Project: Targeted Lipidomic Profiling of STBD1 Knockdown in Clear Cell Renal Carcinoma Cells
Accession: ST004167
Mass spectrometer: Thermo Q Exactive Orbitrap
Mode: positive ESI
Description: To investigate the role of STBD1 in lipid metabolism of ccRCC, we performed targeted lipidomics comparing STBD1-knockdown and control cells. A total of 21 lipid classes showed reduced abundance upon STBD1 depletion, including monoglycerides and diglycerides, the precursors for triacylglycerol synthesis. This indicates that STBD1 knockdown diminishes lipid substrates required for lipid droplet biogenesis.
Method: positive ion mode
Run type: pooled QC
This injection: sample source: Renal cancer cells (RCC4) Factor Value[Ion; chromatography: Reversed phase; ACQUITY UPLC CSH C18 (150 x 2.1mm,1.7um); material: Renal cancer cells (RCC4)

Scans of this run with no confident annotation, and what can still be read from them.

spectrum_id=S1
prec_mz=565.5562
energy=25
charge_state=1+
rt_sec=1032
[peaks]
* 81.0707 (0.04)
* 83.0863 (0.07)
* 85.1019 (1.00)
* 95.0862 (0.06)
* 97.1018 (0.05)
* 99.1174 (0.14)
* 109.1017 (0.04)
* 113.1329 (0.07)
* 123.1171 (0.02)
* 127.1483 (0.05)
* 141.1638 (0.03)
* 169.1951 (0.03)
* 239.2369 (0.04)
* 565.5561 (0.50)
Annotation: Best ion formula, uncertain: C37H73O3+. This scan alone may not settle the call. Estimated probability 0.86.
Peaks: 83.0863 C6H11+; 85.1019 C6H13+; 95.0862 C7H11+; 97.1018 C7H13+; 99.1174 C7H15+; 109.1017 C8H13+; 113.1329 C8H17+; 127.1483 C9H19+; 565.5561 C37H73O3+ (precursor)

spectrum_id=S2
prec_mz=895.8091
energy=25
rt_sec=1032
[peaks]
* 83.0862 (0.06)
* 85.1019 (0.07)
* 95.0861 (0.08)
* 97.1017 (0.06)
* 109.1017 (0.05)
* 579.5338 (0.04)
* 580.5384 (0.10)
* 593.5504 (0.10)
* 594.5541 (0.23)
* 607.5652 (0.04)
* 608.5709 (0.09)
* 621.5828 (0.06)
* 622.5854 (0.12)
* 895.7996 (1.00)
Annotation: Fragments with one fitting formula: 109.1017 C8H13+, 97.1017 C7H13+, 95.0861 C7H11+, 85.1019 C6H13+, 83.0862 C6H11+.

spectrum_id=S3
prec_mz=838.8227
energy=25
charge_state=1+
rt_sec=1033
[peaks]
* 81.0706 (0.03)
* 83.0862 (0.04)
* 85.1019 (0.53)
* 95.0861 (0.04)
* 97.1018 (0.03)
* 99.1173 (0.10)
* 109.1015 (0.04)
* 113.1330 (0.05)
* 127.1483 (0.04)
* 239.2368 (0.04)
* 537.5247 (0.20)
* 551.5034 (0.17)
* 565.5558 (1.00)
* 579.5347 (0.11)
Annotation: The ion is C53H108NO5+.

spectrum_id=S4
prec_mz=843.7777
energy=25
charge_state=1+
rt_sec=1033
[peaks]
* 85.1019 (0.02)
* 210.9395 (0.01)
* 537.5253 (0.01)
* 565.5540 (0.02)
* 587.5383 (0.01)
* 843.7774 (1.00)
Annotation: Ion C53H104NaO5+, likely [M+Na]+ of C53H104O5; structure open. Class: Glycerolipids. Estimated probability 0.83.
Peaks: 85.1019 C6H13+; 537.5253 C35H69O3+; 587.5383 C37H72NaO3+; 843.7774 C53H104NaO5+ (precursor)

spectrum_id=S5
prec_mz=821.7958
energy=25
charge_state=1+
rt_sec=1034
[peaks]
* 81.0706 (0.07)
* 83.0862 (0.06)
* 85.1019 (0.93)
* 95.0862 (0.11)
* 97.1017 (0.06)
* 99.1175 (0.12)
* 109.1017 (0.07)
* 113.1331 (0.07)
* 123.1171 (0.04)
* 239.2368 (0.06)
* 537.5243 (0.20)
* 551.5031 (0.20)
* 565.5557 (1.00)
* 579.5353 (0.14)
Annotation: The ion is C53H105O5+.

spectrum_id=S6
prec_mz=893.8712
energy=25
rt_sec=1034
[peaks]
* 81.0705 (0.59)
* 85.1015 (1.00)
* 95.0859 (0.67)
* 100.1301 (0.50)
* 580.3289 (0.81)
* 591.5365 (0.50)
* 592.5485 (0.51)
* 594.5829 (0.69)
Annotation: Best ion formula, uncertain: C57H114NO5+. What was isolated is the M+1 isotope of that ion. Estimated probability 0.82.

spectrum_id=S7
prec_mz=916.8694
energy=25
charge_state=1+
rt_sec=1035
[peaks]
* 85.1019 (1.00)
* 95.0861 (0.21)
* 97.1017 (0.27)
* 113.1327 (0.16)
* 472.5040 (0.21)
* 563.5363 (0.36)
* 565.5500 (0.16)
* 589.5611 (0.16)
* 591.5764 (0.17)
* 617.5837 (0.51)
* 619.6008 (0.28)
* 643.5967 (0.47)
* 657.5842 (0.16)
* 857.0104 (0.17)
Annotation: Ion C59H114NO5+, likely [M+NH4]+ of C59H110O5; structure open.

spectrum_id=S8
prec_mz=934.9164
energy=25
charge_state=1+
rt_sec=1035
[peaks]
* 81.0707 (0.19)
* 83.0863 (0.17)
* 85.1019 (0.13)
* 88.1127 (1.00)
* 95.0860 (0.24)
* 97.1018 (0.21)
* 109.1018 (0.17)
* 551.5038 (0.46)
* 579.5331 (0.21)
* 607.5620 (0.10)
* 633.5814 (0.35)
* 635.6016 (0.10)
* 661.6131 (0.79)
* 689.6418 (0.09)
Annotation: Best ion formula, uncertain: C60H120NO5+. This scan alone may not settle the call. Estimated probability 0.70.
Peaks: 81.0707 C6H9+; 83.0863 C6H11+; 85.1019 C6H13+; 95.0860 C7H11+; 97.1018 C7H13+; 109.1018 C8H13+; 635.6016 C41H79O4+

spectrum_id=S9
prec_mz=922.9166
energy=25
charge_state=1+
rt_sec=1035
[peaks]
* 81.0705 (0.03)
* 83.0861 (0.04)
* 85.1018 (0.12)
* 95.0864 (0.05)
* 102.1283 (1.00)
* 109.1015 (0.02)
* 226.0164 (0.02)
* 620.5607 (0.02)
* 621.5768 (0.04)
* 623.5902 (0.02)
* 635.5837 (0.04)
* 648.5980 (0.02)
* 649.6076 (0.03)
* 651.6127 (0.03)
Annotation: Best ion formula, uncertain: C59H120NO5+. This scan alone may not settle the call. Estimated probability 0.70.
Peaks: 83.0861 C6H11+; 85.1018 C6H13+; 95.0864 C7H11+

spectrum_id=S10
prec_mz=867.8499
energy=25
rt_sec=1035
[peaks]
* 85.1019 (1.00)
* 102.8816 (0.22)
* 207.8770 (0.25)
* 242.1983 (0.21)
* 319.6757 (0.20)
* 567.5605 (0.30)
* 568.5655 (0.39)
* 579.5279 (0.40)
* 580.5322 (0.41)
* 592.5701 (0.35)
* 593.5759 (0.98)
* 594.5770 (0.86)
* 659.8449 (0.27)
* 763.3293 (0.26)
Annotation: The ion is C54H111N2O5+. This ion alone may not settle the call.

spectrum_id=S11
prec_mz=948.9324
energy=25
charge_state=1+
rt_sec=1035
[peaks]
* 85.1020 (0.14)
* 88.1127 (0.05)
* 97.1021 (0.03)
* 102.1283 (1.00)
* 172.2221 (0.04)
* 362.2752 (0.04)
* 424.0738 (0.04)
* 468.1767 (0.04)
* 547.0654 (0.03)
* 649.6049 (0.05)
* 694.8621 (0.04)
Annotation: Fragments with one fitting formula: 102.1283 C6H16N+, 85.1020 C6H13+.

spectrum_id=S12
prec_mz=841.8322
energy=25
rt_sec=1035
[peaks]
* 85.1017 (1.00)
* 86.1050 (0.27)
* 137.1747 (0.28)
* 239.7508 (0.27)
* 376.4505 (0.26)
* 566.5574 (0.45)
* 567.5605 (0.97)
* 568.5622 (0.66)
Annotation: The ion is C52H109N2O5+. This ion alone may not settle the call.

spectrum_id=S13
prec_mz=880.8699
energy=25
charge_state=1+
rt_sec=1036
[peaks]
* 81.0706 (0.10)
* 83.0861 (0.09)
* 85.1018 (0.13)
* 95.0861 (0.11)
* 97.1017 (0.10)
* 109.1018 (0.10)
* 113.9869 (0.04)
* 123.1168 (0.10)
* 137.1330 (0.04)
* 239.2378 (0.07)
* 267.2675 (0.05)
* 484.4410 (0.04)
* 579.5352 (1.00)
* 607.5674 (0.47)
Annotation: The ion is C56H114NO5+. Some main peaks are unassigned, so the spectrum may be mixed.

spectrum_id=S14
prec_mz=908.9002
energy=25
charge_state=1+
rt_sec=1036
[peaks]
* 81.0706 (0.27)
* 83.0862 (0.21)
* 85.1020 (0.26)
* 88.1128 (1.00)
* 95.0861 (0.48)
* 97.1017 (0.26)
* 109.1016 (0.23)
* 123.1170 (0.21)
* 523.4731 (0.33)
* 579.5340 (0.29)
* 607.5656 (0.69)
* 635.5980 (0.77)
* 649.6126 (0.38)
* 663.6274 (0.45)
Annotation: Fragments with one fitting formula: 123.1170 C9H15+, 109.1016 C8H13+, 97.1017 C7H13+, 95.0861 C7H11+, 88.1128 C5H14N+, 85.1020 C6H13+, 83.0862 C6H11+, 81.0706 C6H9+.

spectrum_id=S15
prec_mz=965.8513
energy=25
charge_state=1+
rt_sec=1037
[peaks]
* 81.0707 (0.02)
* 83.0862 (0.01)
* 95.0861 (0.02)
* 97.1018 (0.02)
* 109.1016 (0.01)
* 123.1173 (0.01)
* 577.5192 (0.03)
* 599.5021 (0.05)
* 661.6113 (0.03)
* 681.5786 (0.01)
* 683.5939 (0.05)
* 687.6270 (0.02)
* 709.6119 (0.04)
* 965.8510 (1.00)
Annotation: The ion is C61H114NaO6+. Class: Glycerolipids. Estimated probability 0.97.
Peaks: 81.0707 C6H9+; 83.0862 C6H11+; 95.0861 C7H11+; 97.1018 C7H13+; 109.1016 C8H13+; 123.1173 C9H15+; 577.5192 C35H70NaO4+; 599.5021 C37H68NaO4+; 661.6113 C41H82NaO4+; 687.6270 C43H84NaO4+; 709.6119 C45H82NaO4+; 965.8510 C61H114NaO6+ (precursor)

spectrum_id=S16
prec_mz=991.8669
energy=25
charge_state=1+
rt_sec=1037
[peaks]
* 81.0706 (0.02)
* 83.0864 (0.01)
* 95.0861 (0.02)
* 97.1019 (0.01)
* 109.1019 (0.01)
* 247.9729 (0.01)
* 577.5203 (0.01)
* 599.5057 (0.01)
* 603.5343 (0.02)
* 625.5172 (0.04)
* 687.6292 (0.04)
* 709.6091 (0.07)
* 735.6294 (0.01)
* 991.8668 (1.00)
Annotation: The ion is C63H116NaO6+. Class: Glycerolipids. Estimated probability 0.99.
Peaks: 81.0706 C6H9+; 83.0864 C6H11+; 95.0861 C7H11+; 97.1019 C7H13+; 109.1019 C8H13+; 599.5057 C39H67O4+; 603.5343 C37H72NaO4+; 687.6292 C43H84NaO4+; 735.6294 C47H84NaO4+; 991.8668 C63H116NaO6+ (precursor)

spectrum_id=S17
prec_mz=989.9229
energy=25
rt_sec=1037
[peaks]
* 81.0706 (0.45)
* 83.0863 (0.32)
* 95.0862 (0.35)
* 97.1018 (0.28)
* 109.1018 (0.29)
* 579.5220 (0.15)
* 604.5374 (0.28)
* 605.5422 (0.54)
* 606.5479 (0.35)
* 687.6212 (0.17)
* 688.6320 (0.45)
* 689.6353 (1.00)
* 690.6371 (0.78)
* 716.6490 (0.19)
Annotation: Best ion formula, uncertain: C62H121N2O6+. This ion alone may not settle the call. Estimated probability 0.84.
Peaks: 81.0706 C6H9+; 83.0863 C6H11+; 95.0862 C7H11+; 97.1018 C7H13+; 109.1018 C8H13+; 605.5422 C38H71NO4+•; 606.5479 C38H72NO4+; 687.6212 C44H81NO4+•; 689.6353 C44H83NO4+•

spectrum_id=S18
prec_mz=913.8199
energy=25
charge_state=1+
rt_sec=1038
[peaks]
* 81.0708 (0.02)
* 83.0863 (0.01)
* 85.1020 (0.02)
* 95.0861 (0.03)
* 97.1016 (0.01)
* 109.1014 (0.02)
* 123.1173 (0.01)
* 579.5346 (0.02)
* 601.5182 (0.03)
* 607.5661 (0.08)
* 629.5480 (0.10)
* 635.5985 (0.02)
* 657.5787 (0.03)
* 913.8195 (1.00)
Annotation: The ion is C57H110NaO6+. Class: Glycerolipids. Estimated probability 0.98.
Peaks: 81.0708 C6H9+; 83.0863 C6H11+; 85.1020 C6H13+; 95.0861 C7H11+; 97.1016 C7H13+; 109.1014 C8H13+; 123.1173 C9H15+; 579.5346 C35H72NaO4+; 601.5182 C37H70NaO4+; 607.5661 C37H76NaO4+; 913.8195 C57H110NaO6+ (precursor)

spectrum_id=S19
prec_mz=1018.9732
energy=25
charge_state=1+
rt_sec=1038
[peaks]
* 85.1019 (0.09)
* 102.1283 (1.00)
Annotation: Best ion formula, uncertain: C65H128NO6+. Estimated probability 0.51.
Peaks: 85.1019 C6H13+

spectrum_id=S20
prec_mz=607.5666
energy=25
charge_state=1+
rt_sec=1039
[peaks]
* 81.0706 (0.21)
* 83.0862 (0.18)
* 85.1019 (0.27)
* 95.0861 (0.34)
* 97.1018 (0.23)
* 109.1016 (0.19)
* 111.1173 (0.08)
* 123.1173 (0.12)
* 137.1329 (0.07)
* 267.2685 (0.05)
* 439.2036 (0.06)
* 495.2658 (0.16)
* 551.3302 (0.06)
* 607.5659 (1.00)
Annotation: Best ion formula, uncertain: C39H75O4+.
Peaks: 81.0706 C6H9+; 83.0862 C6H11+; 85.1019 C6H13+; 95.0861 C7H11+; 97.1018 C7H13+; 109.1016 C8H13+; 111.1173 C8H15+; 123.1173 C9H15+; 137.1329 C10H17+; 267.2685 C18H35O+; 607.5659 C39H75O4+ (precursor)

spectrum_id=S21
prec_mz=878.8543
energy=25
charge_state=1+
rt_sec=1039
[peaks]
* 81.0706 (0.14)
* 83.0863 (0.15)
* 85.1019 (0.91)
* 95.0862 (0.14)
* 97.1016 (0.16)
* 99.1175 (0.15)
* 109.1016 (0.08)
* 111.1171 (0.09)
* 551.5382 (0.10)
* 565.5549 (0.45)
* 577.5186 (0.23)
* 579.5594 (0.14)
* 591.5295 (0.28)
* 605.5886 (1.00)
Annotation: Best ion formula, uncertain: C56H112NO5+.
Peaks: 81.0706 C6H9+; 83.0863 C6H11+; 85.1019 C6H13+; 95.0862 C7H11+; 97.1016 C7H13+; 99.1175 C7H15+; 109.1016 C8H13+; 111.1171 C8H15+; 605.5886 C40H77O3+

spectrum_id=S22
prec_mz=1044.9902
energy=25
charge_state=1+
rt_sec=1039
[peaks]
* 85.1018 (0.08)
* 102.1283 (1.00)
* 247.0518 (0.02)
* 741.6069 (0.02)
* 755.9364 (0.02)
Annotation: Best ion formula, uncertain: C67H130NO6+. Estimated probability 0.72.
Peaks: 85.1018 C6H13+

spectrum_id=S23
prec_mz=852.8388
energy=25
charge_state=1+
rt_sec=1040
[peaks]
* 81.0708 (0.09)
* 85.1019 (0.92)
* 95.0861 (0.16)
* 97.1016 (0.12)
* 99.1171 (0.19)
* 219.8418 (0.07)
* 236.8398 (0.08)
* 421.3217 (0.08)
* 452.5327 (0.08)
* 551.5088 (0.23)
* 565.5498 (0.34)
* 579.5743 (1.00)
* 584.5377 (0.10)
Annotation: Best ion formula, uncertain: C54H110NO5+. Estimated probability 0.64.
Peaks: 81.0708 C6H9+; 85.1019 C6H13+; 95.0861 C7H11+; 97.1016 C7H13+; 99.1171 C7H15+; 579.5743 C38H75O3+

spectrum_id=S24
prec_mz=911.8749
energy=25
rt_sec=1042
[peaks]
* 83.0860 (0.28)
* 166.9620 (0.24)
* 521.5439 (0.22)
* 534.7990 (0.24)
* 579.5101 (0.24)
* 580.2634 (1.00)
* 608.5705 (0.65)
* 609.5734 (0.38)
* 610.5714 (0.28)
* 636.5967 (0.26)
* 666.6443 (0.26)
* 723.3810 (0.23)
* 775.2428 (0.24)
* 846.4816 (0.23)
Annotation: The ion is C56H115N2O6+. This ion alone may not settle the call.

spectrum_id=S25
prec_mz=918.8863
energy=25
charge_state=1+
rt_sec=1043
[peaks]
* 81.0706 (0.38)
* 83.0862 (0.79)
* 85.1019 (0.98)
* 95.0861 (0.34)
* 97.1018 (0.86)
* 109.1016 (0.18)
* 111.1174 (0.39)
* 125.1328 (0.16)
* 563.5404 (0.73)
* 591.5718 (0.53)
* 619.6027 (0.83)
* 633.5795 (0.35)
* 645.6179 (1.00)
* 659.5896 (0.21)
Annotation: The ion is C59H116NO5+. Estimated probability 0.92.
Peaks: 81.0706 C6H9+; 83.0862 C6H11+; 85.1019 C6H13+; 95.0861 C7H11+; 97.1018 C7H13+; 109.1016 C8H13+; 111.1174 C8H15+; 125.1328 C9H17+; 563.5404 C37H71O3+; 591.5718 C39H75O3+

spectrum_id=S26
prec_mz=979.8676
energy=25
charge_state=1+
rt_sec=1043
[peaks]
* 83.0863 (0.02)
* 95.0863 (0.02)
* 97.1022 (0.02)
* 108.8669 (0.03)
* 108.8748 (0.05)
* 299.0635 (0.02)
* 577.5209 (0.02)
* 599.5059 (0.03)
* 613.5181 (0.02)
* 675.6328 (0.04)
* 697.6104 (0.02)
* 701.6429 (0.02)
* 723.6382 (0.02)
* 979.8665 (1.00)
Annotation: The ion is C62H116NaO6+. This ion alone may not settle the call.

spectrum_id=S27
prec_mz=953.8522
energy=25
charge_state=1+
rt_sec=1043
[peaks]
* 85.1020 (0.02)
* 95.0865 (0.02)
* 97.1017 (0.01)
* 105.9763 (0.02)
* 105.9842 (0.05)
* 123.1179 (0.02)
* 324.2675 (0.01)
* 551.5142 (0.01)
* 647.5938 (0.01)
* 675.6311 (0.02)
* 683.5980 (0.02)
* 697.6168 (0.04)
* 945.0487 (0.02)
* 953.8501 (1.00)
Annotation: The ion is C60H114NaO6+. This ion alone may not settle the call.

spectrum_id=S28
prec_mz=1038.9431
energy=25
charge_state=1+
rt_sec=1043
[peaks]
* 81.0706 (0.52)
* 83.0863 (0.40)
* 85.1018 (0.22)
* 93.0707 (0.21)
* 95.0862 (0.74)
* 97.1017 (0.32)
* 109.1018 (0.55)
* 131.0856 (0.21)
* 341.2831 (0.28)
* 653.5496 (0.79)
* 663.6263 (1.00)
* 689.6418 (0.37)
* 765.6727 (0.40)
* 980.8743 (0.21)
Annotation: The ion is C67H124NO6+. Class: Glycerolipids. Estimated probability 0.93.
Peaks: 81.0706 C6H9+; 83.0863 C6H11+; 85.1018 C6H13+; 93.0707 C7H9+; 95.0862 C7H11+; 97.1017 C7H13+; 109.1018 C8H13+; 131.0856 C10H11+

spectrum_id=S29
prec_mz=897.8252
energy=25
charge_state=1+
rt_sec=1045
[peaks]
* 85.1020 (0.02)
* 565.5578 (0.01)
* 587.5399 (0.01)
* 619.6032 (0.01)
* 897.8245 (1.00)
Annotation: Best ion formula, uncertain: C57H110NaO5+.
Peaks: 85.1020 C6H13+; 565.5578 C37H73O3+; 587.5399 C37H72NaO3+; 897.8245 C57H110NaO5+ (precursor)
